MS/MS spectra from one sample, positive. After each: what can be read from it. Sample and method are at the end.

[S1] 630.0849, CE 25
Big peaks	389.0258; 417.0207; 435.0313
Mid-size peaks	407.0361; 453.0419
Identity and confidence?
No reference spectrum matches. Candidate ion formulas, none certain: C26H20N3O16+ 0.09.

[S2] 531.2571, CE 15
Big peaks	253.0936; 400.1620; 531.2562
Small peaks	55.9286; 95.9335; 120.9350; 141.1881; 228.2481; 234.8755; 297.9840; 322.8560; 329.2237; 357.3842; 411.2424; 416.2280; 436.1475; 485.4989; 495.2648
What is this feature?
Ion C25H35N6O7+, likely [M+H]+ of C25H34N6O7; structure open. Class: Polypeptides. This scan alone may not settle the call.
Fragment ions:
253.0936 = C10H13N4O4+
329.2237 = C20H29N2O2+
400.1620 = C19H22N5O5+
531.2562 = C25H35N6O7+ precursor

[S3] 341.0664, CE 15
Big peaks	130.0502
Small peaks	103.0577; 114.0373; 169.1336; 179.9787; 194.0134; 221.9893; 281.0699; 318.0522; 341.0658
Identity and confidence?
[M+H]+ of C11H20N2O4S3; best candidate, uncertain: Thujan-3-ol, CC(=O)NC(CSC(S)=NCCCC[S+](C)[O-])C(=O)O.
Fragment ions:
103.0577 = C5H11S+
114.0373 = C5H8NS+
130.0502 = C5H8NO3+
179.9787 = C4H6NO3S2+
221.9893 = C6H8NO4S2+
341.0658 = C11H21N2O4S3+ precursor
Candidates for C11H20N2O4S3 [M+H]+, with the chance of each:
Thujan-3-ol, CC(=O)NC(CSC(S)=NCCCC[S+](C)[O-])C(=O)O, p=0.62
not listed, p=0.38

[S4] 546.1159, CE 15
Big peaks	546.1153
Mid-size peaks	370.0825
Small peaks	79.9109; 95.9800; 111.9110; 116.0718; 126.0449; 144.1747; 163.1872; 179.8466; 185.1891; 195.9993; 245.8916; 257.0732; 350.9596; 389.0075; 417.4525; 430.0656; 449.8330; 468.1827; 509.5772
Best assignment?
Ion formula C22H23F3N3O8S+; adduct and structure open. This scan alone may not settle the call.

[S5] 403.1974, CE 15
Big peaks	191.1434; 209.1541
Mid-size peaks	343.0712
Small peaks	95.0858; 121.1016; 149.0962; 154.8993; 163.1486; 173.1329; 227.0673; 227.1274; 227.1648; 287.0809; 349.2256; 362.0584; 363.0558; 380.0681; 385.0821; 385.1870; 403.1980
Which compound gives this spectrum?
Ion C19H31O9+, likely [M+H]+ of C19H30O9; structure open.
Fragment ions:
149.0962 = C10H13O+
163.1486 = C12H19+
173.1329 = C13H17+
191.1434 = C13H19O+
209.1541 = C13H21O2+
227.1274 = C12H19O4+
227.1648 = C13H23O3+
385.1870 = C19H29O8+
403.1980 = C19H31O9+ precursor

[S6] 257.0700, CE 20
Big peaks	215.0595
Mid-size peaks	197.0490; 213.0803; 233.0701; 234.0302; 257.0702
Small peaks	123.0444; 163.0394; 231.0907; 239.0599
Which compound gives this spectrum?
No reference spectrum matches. Candidate ion formulas, none certain: C8H19O5P2+ 0.19. Mass differences fit C2H2O to 215.0595, CO2 to 213.0803, C2H4O2 to 197.0490. By mass alone: 123.0444 C7H7O2+.

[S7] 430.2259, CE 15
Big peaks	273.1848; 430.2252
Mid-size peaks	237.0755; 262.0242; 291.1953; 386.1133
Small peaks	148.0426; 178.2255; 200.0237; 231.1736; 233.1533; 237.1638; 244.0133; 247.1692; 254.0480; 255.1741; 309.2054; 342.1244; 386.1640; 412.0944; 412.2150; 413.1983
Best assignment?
Best ion formula, uncertain: C21H36NO6S+.
Fragment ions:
148.0426 = C5H10NO2S+
233.1533 = C15H21O2+
237.0755 = C12H13O5+
237.1638 = C18H21+
247.1692 = C16H23O2+
255.1741 = C18H23O+
273.1848 = C18H25O2+
291.1953 = C18H27O3+
386.1640 = C18H28NO6S+
412.2150 = C21H34NO5S+
430.2252 = C21H36NO6S+ precursor

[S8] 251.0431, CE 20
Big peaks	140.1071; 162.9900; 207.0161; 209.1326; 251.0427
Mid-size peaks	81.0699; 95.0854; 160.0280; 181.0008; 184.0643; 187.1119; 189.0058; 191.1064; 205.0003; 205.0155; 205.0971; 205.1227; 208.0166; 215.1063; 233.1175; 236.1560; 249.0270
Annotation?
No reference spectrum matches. Formula: undetermined. Mass differences fit C2H6O to 205.0003.

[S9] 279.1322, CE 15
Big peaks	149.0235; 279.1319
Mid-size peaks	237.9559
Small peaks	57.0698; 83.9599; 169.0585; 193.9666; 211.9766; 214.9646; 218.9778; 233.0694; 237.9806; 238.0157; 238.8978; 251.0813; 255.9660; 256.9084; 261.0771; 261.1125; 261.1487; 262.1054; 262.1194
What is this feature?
Ion C12H20N2NaO4+, likely [M+Na]+ of C12H20N2O4; structure open. Class: Carboxylic acids and derivatives. This scan alone may not settle the call.
Fragment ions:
57.0698 = C4H9+
149.0235 = C8H5O3+
169.0585 = C5H10N2NaO3+
262.1054 = C12H17NNaO4+
279.1319 = C12H20N2NaO4+ precursor

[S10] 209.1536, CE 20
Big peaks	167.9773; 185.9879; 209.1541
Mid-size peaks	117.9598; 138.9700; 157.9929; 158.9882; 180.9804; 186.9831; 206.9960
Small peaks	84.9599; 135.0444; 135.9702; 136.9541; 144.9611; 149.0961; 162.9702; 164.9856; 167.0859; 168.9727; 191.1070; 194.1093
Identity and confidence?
Ion formula C13H21O2+; adduct and structure open. Possibly formed in the source. Some main peaks are unassigned, so the spectrum may be mixed.

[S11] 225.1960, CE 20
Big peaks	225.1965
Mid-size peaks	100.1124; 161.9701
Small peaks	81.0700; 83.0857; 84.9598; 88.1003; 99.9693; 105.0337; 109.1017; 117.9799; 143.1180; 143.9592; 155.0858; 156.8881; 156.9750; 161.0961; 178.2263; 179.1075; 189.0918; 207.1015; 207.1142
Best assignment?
Ion C13H25N2O+, likely [M+H]+ of C13H24N2O; structure open.

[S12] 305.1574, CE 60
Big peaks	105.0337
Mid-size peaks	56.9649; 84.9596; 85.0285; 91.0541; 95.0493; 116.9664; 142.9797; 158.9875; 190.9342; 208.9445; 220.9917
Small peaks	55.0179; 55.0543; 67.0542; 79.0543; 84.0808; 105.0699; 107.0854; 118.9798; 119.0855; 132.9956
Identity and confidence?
[M+Na]+ of C12H26O7; best candidate, uncertain: Hexaethylene glycol, OCCOCCOCCOCCOCCOCCO. Another ion of the same compound would help confirm this.
Fragment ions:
55.0179 = C3H3O+
55.0543 = C4H7+
67.0542 = C5H7+
79.0543 = C6H7+
85.0285 = C4H5O2+
91.0541 = C7H7+
95.0493 = C6H7O+
105.0337 = C7H5O+
105.0699 = C8H9+
107.0854 = C8H11+
119.0855 = C9H11+

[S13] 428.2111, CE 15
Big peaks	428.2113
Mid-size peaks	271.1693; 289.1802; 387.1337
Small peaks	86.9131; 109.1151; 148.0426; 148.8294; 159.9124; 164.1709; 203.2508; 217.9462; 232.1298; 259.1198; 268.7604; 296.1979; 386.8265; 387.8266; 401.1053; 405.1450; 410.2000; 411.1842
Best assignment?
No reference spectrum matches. Formula: undetermined. Mass differences fit NH3 to 411.1842, H2O to 410.2000.

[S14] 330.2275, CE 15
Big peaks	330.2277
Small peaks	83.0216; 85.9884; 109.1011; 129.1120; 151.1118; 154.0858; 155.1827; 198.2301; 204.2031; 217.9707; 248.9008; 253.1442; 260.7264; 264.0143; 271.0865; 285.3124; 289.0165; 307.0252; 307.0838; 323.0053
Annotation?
Ion formula C17H32NO5+; adduct and structure open. This scan alone may not settle the call.

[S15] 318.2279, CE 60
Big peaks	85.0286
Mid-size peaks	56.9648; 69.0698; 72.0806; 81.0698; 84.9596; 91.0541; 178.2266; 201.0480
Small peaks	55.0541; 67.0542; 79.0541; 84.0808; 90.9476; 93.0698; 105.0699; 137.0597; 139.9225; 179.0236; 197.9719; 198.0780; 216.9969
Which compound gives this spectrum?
A weak lead: CAR 9:0;O, C16H31NO5, [M+H]+.
Fragment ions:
55.0541 = C4H7+
67.0542 = C5H7+
69.0698 = C5H9+
72.0806 = C4H10N+
79.0541 = C6H7+
81.0698 = C6H9+
84.0808 = C5H10N+
85.0286 = C4H5O2+
91.0541 = C7H7+
93.0698 = C7H9+
105.0699 = C8H9+
137.0597 = C8H9O2+

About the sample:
Organism listed for the study: Homo sapiens
Project: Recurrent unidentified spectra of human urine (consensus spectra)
